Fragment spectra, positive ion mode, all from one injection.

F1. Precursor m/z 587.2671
s, >50%: m/z 227.141 [C16H19O+]
m, 10-50%: m/z 95.048 [C6H7O+], 105.068, 117.070 [C9H9+], 129.069 [C10H9+], 141.072 [C11H9+], 143.084, 145.102 [C11H13+], 159.082 [C11H11O+], 169.100 [C13H13+], 173.095 [C12H13O+], 183.116 [C14H15+], 185.132 [C14H17+], 202.134, 209.131, 228.146, 245.150, 261.104, 277.175, 287.160, 337.102 [C9H21O13+], 338.108, 347.179, 349.195, 351.184 [C19H27O6+], 524.219, 584.247, 585.243
C28H43O13+; most likely C28H42O13 as [M+H]+. No structure assigned. This ion alone may not settle the call. Confidence 0.79. Retention time: 5.3 min.

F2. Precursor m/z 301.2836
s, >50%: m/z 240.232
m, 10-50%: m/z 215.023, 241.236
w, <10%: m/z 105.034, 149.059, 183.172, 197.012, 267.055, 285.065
Formula candidates: C17H37N2O2+ (43% of fragment height). Retention time: 5.4 min.

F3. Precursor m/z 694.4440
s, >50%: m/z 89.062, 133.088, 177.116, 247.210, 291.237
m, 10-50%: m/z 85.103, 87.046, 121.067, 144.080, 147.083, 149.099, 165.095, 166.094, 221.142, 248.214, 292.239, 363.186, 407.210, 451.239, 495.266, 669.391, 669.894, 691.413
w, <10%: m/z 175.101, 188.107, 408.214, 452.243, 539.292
By mass alone: 89.062 C4H9O2+, 87.046 C4H7O2+, 85.103 C6H13+. Retention time: 7.0 min.

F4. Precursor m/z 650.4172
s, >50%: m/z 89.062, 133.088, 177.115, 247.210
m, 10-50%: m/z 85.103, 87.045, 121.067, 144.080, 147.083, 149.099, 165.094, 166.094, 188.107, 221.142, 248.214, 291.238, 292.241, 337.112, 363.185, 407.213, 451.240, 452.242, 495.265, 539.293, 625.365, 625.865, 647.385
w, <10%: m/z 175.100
By mass alone: 89.062 C4H9O2+, 87.045 C4H7O2+, 85.103 C6H13+. Retention time: 7.0 min.

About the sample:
Source: Homo sapiens
Mass spectrometer: maXis
Preparation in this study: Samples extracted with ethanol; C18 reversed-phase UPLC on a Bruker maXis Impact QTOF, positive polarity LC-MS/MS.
Clinical group: healthy late preterm infant
Material: oral cavity swab
Method: C18 RP-UPLC maXis Impact positive mode
